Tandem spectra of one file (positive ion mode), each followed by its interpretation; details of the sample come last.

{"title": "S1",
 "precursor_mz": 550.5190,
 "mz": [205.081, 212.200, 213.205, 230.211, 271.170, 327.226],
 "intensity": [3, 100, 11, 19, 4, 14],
 "ion": ["", "C13H26NO+", "", "C13H28NO2+", "", ""]}
Annotation: Likely formula C35H67NO3 ([M+H]+, ion C35H68NO3+). Estimated probability 0.73. Observed at 473 s.

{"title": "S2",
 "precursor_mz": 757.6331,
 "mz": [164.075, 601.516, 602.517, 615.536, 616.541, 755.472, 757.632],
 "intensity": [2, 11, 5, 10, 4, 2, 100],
 "ion": ["", "C39H69O4+", "", "C40H71O4+", "", "", "C48H85O6+ precursor"]}
Annotation: Best ion formula, uncertain: C48H85O6+. Observed at 643 s.

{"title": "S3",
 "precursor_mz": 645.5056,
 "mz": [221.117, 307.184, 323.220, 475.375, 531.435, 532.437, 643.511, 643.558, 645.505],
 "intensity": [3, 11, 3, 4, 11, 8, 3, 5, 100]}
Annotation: Best ion formula, uncertain: C38H70NaO6+. A better scan would help confirm this. Observed at 487 s.

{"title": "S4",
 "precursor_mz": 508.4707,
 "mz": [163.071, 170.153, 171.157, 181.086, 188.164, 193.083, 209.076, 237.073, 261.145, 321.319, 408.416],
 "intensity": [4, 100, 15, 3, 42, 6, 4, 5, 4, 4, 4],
 "ion": ["", "C10H20NO+", "", "", "C10H22NO2+", "", "", "", "", "", ""]}
Annotation: Best ion formula, uncertain: C32H62NO3+. A better scan would help confirm this. Estimated probability 0.85. Observed at 439 s.

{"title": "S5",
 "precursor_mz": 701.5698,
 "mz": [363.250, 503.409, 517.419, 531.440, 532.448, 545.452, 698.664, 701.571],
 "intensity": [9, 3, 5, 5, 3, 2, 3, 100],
 "ion": ["C20H36NaO4+", "C32H55O4+", "", "C34H59O4+", "C34H60O4+•", "C33H62NaO4+", "", "C42H78NaO6+ precursor"]}
Annotation: Best ion formula, uncertain: C42H78NaO6+. Observed at 559 s.

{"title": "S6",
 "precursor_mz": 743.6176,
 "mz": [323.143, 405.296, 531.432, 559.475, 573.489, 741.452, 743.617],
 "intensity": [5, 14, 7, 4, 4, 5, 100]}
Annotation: Best ion formula, uncertain: C47H83O6+. A better scan would help confirm this. Observed at 654 s.

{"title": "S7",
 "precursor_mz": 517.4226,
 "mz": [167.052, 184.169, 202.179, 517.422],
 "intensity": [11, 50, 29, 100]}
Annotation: Best ion formula, uncertain: C31H58NaO4+. This ion alone may not settle the call. Observed at 444 s.

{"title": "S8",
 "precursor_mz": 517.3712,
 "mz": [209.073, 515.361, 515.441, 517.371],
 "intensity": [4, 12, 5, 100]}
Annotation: Reads as siloxane background ion. A better scan would help confirm this. Estimated probability 0.93. Observed at 497 s.

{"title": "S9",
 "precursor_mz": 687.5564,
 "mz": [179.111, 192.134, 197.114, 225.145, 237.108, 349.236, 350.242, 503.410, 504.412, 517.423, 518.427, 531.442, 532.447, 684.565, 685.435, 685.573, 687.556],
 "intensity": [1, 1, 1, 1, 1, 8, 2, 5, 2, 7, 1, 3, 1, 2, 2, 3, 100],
 "ion": ["", "", "C9H18NaO3+", "C11H22NaO3+", "", "C21H33O4+", "", "C32H55O4+", "", "", "", "", "", "", "", "", "C41H76NaO6+ precursor"]}
Annotation: Best ion formula, uncertain: C41H76NaO6+. Observed at 535 s.

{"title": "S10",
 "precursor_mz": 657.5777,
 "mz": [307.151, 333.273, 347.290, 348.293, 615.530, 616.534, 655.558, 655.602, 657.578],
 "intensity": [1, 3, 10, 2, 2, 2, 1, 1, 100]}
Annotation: The ion is C41H78NaO4+. This ion alone may not settle the call. Observed at 483 s.

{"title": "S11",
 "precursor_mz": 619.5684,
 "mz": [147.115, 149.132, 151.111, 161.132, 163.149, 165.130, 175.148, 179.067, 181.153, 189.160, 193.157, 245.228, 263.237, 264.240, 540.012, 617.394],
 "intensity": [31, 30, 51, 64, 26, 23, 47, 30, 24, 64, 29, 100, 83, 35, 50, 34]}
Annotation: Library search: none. No formula scored well. Low-mass fragments fit 161.132 C12H17+, 149.132 C11H17+. Observed at 565 s.

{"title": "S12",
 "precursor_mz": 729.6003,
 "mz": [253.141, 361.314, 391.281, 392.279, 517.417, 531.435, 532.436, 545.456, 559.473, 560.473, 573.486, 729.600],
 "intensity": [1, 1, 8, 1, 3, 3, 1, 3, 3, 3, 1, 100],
 "ion": ["C12H22NaO4+", "", "C22H40NaO4+", "", "", "C32H60NaO4+", "", "C35H61O4+", "C36H63O4+", "", "", "C44H82NaO6+ precursor"]}
Annotation: Likely formula C44H82O6 ([M+Na]+, ion C44H82NaO6+). A better scan would help confirm this. Estimated probability 0.77. Observed at 619 s.

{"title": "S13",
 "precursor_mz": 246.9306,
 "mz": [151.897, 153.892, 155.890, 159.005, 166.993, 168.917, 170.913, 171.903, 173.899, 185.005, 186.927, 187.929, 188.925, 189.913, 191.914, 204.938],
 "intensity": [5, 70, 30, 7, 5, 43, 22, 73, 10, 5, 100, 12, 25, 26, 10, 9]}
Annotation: Reads as inorganic or metal-containing ion. Estimated probability 0.80. Observed at 701 s.

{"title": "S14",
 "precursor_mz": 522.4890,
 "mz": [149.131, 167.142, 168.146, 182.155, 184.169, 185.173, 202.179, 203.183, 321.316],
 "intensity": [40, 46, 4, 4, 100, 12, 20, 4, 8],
 "ion": ["", "C11H19O+", "", "C11H20NO+", "C11H22NO+", "", "C11H24NO2+", "", "C22H41O+"]}
Annotation: Likely formula C33H63NO3 ([M+H]+, ion C33H64NO3+). Estimated probability 0.79. Observed at 461 s.

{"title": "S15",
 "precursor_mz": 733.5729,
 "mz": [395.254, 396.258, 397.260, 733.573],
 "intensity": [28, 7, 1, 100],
 "ion": ["C21H35N2O5+", "", "", "C43H77N2O7+ precursor"]}
Annotation: Best ion formula, uncertain: C43H77N2O7+. Estimated probability 0.50. Observed at 486 s.
Chance of each structure for C43H76N2O7 [M+H]+: CCCC=CCC=CC(CCCCCCC(=O)NCC(=O)NC(CO)C(=O)O)OC(=O)CCCCCCCCCCCC=CCCCCCCCC, p=27%; something else, p=73%

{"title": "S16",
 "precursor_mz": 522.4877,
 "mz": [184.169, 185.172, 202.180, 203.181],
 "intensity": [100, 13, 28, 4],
 "ion": ["C11H22NO+", "", "C11H24NO2+", ""]}
Annotation: Tentatively the lipid Cer 33:2;O2 (C33H63NO3, [M+H]+). Estimated probability 0.58. Observed at 445 s.

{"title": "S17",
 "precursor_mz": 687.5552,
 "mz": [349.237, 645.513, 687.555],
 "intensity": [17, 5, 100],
 "ion": ["C21H33O4+", "", "C41H76NaO6+ precursor"]}
Annotation: Best ion formula, uncertain: C41H76NaO6+. Observed at 571 s.

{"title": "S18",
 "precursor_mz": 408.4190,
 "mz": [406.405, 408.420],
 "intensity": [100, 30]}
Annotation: The ion is C27H54NO+. A better scan would help confirm this. Observed at 436 s.

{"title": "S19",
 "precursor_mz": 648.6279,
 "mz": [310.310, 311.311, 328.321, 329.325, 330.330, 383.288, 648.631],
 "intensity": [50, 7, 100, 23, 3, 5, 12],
 "ion": ["C20H40NO+", "", "C20H42NO2+", "", "", "", "C42H82NO3+ precursor"]}
Annotation: Best ion formula, uncertain: C42H82NO3+. Estimated probability 0.64. Observed at 620 s.

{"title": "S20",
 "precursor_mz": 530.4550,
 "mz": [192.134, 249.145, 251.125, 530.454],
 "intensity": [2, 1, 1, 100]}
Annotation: The ion is C32H61NNaO3+. This ion alone may not settle the call. Observed at 447 s.

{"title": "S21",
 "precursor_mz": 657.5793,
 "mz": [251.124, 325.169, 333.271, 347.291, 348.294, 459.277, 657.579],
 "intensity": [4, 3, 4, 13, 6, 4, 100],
 "ion": ["C12H20NaO4+", "", "", "C21H40NaO2+", "", "", "C41H78NaO4+ precursor"]}
Annotation: [M+Na]+ of C41H78O4; a weak lead is 2-[(Z)-heptadec-10-enoyl]oxytetracosanoic acid, CCCCCCC=CCCCCCCCCC(=O)OC(CCCCCCCCCCCCCCCCCCCCCC)C(=O)O or something close to it. This ion alone may not settle the call. Estimated probability 0.51. Observed at 478 s.

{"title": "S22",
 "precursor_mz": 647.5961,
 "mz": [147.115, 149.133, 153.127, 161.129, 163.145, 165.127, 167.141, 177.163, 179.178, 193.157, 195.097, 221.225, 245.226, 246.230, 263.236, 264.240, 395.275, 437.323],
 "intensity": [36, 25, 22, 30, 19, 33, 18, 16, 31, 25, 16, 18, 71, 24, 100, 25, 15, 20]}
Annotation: Best ion formula, uncertain: C42H79O4+. A better scan would help confirm this. Observed at 437 s.

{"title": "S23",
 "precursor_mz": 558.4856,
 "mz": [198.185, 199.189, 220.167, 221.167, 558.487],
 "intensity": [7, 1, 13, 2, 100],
 "ion": ["C12H24NO+", "", "C12H23NNaO+", "", "C34H65NNaO3+ precursor"]}
Annotation: Tentatively the lipid Cer 34:2;O2 (C34H65NO3, [M+Na]+). Estimated probability 0.53. Observed at 492 s.

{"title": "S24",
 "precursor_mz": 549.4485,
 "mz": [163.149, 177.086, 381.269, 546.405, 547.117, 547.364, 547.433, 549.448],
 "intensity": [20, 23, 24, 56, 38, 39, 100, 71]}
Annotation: Best ion formula, uncertain: C32H62NaO5+. This ion alone may not settle the call. Observed at 428 s.

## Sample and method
Mass spectrometer: maXis
Preparation in this study: Chemically synthesized acyl ester mixtures; LC-MS/MS on Bruker maXis HD Q-ToF, Kinetex polar C18 column, water/acetonitrile with 0.1% formic acid gradient, positive mode.
Study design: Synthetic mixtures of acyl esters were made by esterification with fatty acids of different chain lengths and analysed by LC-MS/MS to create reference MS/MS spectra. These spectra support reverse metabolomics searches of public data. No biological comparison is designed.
Material: synthetic acyl ester mixture with fatty acid C22:1
Method: LC-MS/MS, maXis Q-ToF, positive mode
Run type: standard
Title: Synthetic mixtures of acyl esters
Tags: acyl esters, lipid
